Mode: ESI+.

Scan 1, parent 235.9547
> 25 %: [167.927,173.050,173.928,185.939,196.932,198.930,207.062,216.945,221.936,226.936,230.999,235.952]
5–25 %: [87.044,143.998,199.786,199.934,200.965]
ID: Precursor loses 2 H2O to 199.934. RT = 89 s

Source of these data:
Mass spectrometer: maXis
Method: C18 reverse phase, ESI positive, maXis
Run type: blank
Data set: Shiseido skin samples
Repository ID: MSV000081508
